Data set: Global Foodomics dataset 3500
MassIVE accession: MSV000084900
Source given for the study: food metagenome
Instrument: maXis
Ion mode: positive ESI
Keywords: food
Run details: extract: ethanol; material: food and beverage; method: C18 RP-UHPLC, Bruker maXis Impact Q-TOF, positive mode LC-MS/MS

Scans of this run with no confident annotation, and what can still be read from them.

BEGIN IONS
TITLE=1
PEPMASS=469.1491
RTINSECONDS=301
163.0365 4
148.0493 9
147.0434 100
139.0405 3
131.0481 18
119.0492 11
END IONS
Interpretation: Tentative composition C25H25O9+. Estimated probability 0.84.
Peak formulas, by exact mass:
- 147.0434 C9H7O2+
- 131.0481 C9H7O+
- 119.0492 C8H7O+

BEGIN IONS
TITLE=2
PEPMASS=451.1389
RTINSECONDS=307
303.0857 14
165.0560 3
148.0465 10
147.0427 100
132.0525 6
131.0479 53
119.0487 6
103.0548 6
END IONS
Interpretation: C25H23O8+; most likely C25H22O8 as [M+H]+. No structure assigned. Estimated probability 0.74.
Peak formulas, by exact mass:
- 303.0857 C16H15O6+
- 147.0427 C9H7O2+
- 131.0479 C9H7O+
- 119.0487 C8H7O+
- 103.0548 C8H7+

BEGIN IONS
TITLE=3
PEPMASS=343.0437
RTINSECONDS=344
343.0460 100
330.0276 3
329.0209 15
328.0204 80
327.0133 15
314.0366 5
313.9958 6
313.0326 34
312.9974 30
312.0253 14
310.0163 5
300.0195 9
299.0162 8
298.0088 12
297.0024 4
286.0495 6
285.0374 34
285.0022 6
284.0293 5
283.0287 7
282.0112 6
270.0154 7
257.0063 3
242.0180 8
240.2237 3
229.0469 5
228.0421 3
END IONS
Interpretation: [M+H]+ of C17H10O8; best candidate, uncertain: COc1cc2c(=O)oc3c4c(cc5c(=O)oc(c1OC)c2c35)OCO4. Estimated probability 0.50.
Peak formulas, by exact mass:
- 343.0460 precursor
- 313.0326 C16H9O7+ (CH2O lost)
- 285.0374 C15H9O6+ (C2H2O2 lost)
- 229.0469 C13H9O4+
Structure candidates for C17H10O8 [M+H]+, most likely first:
- 0.50 COc1cc2c(=O)oc3c4c(cc5c(=O)oc(c1OC)c2c35)OCO4
- 0.50 none of these

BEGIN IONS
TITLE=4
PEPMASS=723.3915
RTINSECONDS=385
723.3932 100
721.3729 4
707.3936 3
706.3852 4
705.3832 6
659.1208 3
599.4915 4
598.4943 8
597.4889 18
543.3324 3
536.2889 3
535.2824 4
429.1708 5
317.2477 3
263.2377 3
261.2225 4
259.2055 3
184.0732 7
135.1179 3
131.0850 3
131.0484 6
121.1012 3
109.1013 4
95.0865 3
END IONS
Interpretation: Mass differences fit H2O to 705.3832. Low-mass fragments fit 131.0850 C10H11+, 121.1012 C9H13+, 109.1013 C8H13+, 95.0865 C7H11+.

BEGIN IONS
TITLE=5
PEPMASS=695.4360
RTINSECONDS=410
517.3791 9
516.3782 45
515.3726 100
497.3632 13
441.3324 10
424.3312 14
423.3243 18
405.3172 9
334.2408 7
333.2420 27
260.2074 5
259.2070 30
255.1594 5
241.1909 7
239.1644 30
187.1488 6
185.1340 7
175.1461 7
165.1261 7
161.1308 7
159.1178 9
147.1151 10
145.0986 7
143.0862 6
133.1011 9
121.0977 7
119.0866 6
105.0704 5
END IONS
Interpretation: Mass differences fit C6H12O6 to 515.3726. Low-mass fragments fit 133.1011 C10H13+, 105.0704 C8H9+.

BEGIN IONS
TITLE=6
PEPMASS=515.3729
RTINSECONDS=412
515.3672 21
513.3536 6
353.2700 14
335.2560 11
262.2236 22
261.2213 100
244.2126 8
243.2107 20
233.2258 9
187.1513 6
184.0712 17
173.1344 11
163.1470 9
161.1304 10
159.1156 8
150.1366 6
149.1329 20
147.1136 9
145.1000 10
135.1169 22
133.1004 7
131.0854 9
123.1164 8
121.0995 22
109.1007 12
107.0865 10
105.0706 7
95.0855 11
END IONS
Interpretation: Tentative composition C32H51O5+. Estimated probability 0.56.
Peak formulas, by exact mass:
- 515.3672 precursor
- 353.2700 C21H37O4+
- 335.2560 C21H35O3+
- 261.2213 C18H29O+
- 243.2107 C18H27+
- 233.2258 C17H29+
- 163.1470 C12H19+
- 161.1304 C12H17+
- 159.1156 C12H15+
- 149.1329 C11H17+
- 145.1000 C11H13+
- 135.1169 C10H15+
- 133.1004 C10H13+
- 131.0854 C10H11+
- 123.1164 C9H15+
- 121.0995 C9H13+
- 109.1007 C8H13+
- 107.0865 C8H11+
- 105.0706 C8H9+
- 95.0855 C7H11+

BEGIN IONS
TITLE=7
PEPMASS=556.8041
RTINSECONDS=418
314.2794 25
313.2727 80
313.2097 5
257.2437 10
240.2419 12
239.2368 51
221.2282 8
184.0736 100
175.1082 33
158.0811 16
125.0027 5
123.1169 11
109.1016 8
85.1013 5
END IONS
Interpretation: Low-mass fragments fit 123.1169 C9H15+, 109.1016 C8H13+.

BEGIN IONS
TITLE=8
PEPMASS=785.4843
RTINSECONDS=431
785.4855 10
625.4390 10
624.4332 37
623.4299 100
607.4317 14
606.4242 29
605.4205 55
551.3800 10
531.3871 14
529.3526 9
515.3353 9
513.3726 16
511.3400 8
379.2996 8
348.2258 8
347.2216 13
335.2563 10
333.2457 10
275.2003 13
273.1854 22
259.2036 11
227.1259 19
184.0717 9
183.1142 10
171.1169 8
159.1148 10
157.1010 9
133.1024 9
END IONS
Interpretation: Mass differences fit C6H10O5 to 623.4299, C6H12O6 to 605.4205. Low-mass fragments fit 171.1169 C13H15+, 157.1010 C12H13+.
